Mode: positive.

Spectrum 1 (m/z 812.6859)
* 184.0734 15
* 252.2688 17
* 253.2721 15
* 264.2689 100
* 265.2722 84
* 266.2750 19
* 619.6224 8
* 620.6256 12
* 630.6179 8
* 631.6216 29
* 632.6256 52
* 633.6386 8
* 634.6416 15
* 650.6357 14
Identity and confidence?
Tentative composition C48H95NO6P+. This ion alone may not settle the call. Elutes at 3774 s.
Peaks:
184.0734 = C5H15NO4P+
252.2688 = C17H34N+
264.2689 = C18H34N+
630.6179 = C42H80NO2+

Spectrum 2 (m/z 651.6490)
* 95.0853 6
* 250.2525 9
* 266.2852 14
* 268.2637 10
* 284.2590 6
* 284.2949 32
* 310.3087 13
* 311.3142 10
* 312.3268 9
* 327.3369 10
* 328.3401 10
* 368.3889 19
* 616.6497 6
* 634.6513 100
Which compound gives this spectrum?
Likely inorganic or metal-containing ion. This scan alone may not settle the call. Elutes at 3777 s.

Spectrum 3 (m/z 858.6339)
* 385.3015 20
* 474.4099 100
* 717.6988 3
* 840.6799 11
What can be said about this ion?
Composition C51H89NO7P+; not identified further. Likely class: Glycerophospholipids. This scan alone may not settle the call. Elutes at 3779 s.
Peaks:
474.4099 = C34H52N+

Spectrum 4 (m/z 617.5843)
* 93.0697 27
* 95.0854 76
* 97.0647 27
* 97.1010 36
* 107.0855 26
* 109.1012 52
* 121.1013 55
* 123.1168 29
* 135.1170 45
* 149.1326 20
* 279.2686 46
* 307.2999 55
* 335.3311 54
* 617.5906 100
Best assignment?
Tentative composition C41H77O3+. This scan alone may not settle the call. Elutes at 3788 s.
Peaks:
93.0697 = C7H9+
95.0854 = C7H11+
97.0647 = C6H9O+
97.1010 = C7H13+
107.0855 = C8H11+
109.1012 = C8H13+
121.1013 = C9H13+
123.1168 = C9H15+
135.1170 = C10H15+
149.1326 = C11H17+
279.2686 = C19H35O+
307.2999 = C21H39O+
335.3311 = C23H43O+
617.5906 = C41H77O3+ (precursor)

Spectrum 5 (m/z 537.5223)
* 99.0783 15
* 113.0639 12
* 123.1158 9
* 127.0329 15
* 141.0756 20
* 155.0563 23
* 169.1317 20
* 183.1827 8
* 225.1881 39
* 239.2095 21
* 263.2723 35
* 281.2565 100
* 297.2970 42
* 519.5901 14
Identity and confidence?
Tentative composition C35H69O3+. This ion alone may not settle the call. Some main peaks are unassigned, so the spectrum may be mixed. Elutes at 3804 s.

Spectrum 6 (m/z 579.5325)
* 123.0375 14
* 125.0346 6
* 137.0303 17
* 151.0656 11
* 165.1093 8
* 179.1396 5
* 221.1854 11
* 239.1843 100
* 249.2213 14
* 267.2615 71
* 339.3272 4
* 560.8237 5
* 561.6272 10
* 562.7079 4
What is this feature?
Composition C37H71O4+; not identified further. This scan alone may not settle the call. Elutes at 3805 s.

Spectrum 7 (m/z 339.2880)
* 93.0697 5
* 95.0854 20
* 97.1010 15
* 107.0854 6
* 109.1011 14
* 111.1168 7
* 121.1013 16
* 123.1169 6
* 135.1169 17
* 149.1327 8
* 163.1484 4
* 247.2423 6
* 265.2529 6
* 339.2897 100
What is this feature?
C21H39O3+; most likely C21H40O4 as [M+H-H2O]+. No structure assigned. Elutes at 3821 s.
Peaks:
93.0697 = C7H9+
95.0854 = C7H11+
97.1010 = C7H13+
107.0854 = C8H11+
109.1011 = C8H13+
111.1168 = C8H15+
121.1013 = C9H13+
123.1169 = C9H15+
135.1169 = C10H15+
149.1327 = C11H17+
163.1484 = C12H19+
247.2423 = C18H31+
265.2529 = C18H33O+
339.2897 = C21H39O3+ (precursor)

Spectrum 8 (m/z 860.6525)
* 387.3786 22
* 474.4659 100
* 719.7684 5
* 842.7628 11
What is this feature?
Composition C51H91NO7P+; not identified further. This scan alone may not settle the call. Elutes at 3823 s.
Peaks:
474.4659 = C32H60NO+

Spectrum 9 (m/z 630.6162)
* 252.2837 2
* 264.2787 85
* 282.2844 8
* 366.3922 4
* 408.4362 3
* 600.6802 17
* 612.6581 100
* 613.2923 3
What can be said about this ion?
Composition C42H80NO2+; not identified further. This scan alone may not settle the call. Some main peaks are unassigned, so the spectrum may be mixed. Elutes at 3832 s.

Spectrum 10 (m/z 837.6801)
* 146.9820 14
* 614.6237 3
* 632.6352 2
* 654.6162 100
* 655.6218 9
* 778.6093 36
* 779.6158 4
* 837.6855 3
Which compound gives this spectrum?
Probably SM 42:1;O2, C47H95N2O6P, as [M+Na]+. Elutes at 3833 s.
Peaks:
146.9820 = C2H5NaO4P+
778.6093 = C44H86NNaO6P+
837.6855 = C47H95N2NaO6P+ (precursor)

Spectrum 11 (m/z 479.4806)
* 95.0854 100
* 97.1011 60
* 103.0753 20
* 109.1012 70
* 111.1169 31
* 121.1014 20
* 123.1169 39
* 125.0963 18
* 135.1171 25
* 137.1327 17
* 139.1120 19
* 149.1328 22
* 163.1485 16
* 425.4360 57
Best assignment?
Tentative composition C32H63O2+. Elutes at 3833 s.
Peaks:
95.0854 = C7H11+
97.1011 = C7H13+
103.0753 = C5H11O2+
109.1012 = C8H13+
111.1169 = C8H15+
121.1014 = C9H13+
123.1169 = C9H15+
125.0963 = C8H13O+
135.1171 = C10H15+
137.1327 = C10H17+
139.1120 = C9H15O+
149.1328 = C11H17+
163.1485 = C12H19+
425.4360 = C28H57O2+

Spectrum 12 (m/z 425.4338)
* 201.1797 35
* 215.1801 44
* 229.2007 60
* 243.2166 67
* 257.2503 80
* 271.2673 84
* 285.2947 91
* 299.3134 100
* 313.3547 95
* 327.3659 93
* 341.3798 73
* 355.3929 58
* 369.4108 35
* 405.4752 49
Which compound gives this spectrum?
Tentative composition C28H57O2+. Some main peaks are unassigned, so the spectrum may be mixed. Elutes at 3836 s.

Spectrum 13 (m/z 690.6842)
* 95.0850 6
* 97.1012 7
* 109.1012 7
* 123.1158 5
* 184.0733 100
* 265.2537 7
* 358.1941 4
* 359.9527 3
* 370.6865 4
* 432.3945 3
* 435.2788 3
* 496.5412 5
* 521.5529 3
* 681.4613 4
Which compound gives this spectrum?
Fragments with one fitting formula: 109.1012 C8H13+, 97.1012 C7H13+, 95.0850 C7H11+. Elutes at 3851 s.

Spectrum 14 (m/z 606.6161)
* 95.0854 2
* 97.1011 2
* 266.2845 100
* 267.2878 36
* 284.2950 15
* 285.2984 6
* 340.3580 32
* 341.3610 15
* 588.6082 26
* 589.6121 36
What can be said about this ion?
C40H80NO2+; most likely C40H79NO2 as [M+H]+. No structure assigned. Elutes at 3852 s.
Peaks:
266.2845 = C18H36N+
284.2950 = C18H38NO+
340.3580 = C22H46NO+
588.6082 = C40H78NO+
Chance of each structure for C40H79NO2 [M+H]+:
30% N-[(E,2S,3R)-3-hydroxyoctadec-4-en-2-yl]docosanamide, CCCCCCCCCCCCCC=CC(O)C(C)NC(=O)CCCCCCCCCCCCCCCCCCCCC
70% something else

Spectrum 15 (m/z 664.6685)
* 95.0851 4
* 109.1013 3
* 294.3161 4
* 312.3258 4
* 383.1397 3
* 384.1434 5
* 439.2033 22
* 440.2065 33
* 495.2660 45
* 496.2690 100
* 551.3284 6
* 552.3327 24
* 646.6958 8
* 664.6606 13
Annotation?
Likely inorganic or metal-containing ion. This scan alone may not settle the call. Elutes at 3853 s.

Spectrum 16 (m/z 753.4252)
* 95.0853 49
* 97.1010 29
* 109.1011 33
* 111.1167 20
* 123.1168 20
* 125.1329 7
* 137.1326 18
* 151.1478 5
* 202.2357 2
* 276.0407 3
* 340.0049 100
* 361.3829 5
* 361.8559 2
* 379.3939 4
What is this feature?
Fragments with one fitting formula: 137.1326 C10H17+, 125.1329 C9H17+, 123.1168 C9H15+, 111.1167 C8H15+, 109.1011 C8H13+, 97.1010 C7H13+, 95.0853 C7H11+. Elutes at 3855 s.

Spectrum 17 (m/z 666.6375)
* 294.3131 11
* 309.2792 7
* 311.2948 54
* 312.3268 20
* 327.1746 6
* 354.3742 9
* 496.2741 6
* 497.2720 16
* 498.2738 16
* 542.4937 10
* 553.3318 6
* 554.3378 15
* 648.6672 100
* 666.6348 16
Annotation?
Tentative composition C42H84NO4+. Some main peaks are unassigned, so the spectrum may be mixed. Elutes at 3888 s.

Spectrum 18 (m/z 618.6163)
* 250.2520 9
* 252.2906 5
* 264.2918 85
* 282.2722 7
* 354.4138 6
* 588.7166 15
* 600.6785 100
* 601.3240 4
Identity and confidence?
Composition C41H80NO2+; not identified further. This scan alone may not settle the call. Some main peaks are unassigned, so the spectrum may be mixed. Elutes at 3894 s.

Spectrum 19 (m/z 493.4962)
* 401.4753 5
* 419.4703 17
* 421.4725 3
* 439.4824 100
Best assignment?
Tentative composition C33H65O2+. This scan alone may not settle the call. Some main peaks are unassigned, so the spectrum may be mixed. Elutes at 3900 s.

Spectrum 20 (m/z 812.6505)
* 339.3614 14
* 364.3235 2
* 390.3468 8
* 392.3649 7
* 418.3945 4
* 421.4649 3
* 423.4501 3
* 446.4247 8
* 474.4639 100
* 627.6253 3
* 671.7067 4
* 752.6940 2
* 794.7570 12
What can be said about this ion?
Composition C47H91NO7P+; not identified further. This scan alone may not settle the call. Elutes at 3903 s.

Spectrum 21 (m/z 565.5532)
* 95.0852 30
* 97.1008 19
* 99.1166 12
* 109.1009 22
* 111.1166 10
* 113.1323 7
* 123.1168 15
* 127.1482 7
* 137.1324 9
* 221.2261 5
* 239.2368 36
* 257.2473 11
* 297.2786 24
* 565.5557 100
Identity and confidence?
Tentative composition C37H73O3+. This ion alone may not settle the call. Elutes at 3917 s.
Peaks:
95.0852 = C7H11+
97.1008 = C7H13+
99.1166 = C7H15+
109.1009 = C8H13+
111.1166 = C8H15+
113.1323 = C8H17+
123.1168 = C9H15+
127.1482 = C9H19+
137.1324 = C10H17+
221.2261 = C16H29+
239.2368 = C16H31O+
257.2473 = C16H33O2+
297.2786 = C19H37O2+
565.5557 = C37H73O3+ (precursor)

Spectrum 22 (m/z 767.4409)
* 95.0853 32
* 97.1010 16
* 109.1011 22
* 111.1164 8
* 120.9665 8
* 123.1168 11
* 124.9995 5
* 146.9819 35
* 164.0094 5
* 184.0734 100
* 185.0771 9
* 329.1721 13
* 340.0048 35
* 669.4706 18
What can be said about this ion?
Fragments with one fitting formula: 123.1168 C9H15+, 111.1164 C8H15+, 109.1011 C8H13+, 97.1010 C7H13+, 95.0853 C7H11+. Elutes at 3920 s.

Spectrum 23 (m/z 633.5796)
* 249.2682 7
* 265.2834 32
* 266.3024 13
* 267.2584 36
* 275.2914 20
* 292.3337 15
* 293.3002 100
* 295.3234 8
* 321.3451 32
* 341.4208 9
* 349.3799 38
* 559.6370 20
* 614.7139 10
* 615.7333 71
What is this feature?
Tentative composition C41H77O4+. This scan alone may not settle the call. Elutes at 3926 s.

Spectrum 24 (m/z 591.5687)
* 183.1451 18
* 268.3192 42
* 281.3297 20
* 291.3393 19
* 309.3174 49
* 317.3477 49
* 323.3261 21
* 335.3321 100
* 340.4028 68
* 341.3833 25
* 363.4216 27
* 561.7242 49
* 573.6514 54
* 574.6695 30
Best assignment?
Tentative composition C39H75O3+. Elutes at 3929 s.

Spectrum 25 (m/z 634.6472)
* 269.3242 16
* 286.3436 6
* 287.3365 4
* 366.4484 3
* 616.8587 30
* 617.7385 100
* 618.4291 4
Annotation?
Composition C42H84NO2+; not identified further. This scan alone may not settle the call. Some main peaks are unassigned, so the spectrum may be mixed. Elutes at 3934 s.

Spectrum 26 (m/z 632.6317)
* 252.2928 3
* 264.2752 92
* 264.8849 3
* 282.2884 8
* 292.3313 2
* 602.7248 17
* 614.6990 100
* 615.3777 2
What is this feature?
Composition C42H82NO2+; not identified further. This scan alone may not settle the call. Some main peaks are unassigned, so the spectrum may be mixed. Elutes at 3939 s.

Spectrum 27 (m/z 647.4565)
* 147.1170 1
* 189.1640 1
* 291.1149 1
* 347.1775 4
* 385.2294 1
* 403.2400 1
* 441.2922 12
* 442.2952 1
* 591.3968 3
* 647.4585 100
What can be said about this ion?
Tentatively Irgafos 168, CC(C)(C)c1ccc(OP(Oc2ccc(C(C)(C)C)cc2C(C)(C)C)Oc2ccc(C(C)(C)C)cc2C(C)(C)C)c(C(C)(C)C)c1 (C42H63O3P, [M+H]+). Likely class: Benzene and substituted derivatives. Elutes at 3940 s.
Peaks:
147.1170 = C11H15+
189.1640 = C14H21+
291.1149 = C16H20O3P+
347.1775 = C20H28O3P+
403.2400 = C24H36O3P+
591.3968 = C38H56O3P+
647.4585 = C42H64O3P+ (precursor)
Chance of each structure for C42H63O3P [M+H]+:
61% Irgafos 168, CC(C)(C)c1ccc(OP(Oc2ccc(C(C)(C)C)cc2C(C)(C)C)Oc2ccc(C(C)(C)C)cc2C(C)(C)C)c(C(C)(C)C)c1
7% tris(3,5-ditert-butylphenyl) phosphite, CC(C)(C)c1cc(OP(Oc2cc(C(C)(C)C)cc(C(C)(C)C)c2)Oc2cc(C(C)(C)C)cc(C(C)(C)C)c2)cc(C(C)(C)C)c1
32% something else

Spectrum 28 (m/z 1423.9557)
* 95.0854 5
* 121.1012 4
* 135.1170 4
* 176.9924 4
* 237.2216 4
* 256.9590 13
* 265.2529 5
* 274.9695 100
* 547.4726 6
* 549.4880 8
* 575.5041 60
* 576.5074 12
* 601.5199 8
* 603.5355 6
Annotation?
Tentatively the lipid CL 68:4 (C77H142O17P2, [M+Na]+). Elutes at 3946 s.
Peaks:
95.0854 = C7H11+
176.9924 = C3H7NaO5P+
237.2216 = C16H29O+
256.9590 = C3H8NaO8P2+
265.2529 = C18H33O+
274.9695 = C3H10NaO9P2+

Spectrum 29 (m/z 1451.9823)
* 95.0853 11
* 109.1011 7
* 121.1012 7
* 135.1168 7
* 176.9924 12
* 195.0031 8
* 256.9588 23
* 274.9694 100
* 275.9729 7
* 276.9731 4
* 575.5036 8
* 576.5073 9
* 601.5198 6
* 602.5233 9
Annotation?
Fragments with one fitting formula: 135.1168 C10H15+, 121.1012 C9H13+, 109.1011 C8H13+, 95.0853 C7H11+. Elutes at 3951 s.

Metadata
Source: Homo sapiens
Mass spectrometer: LTQ Orbitrap Velos
Time: 24 hours
Treatment: mock infection
Method: lipidomics, positive mode
Material: Calu-3 2B4 cells
Project: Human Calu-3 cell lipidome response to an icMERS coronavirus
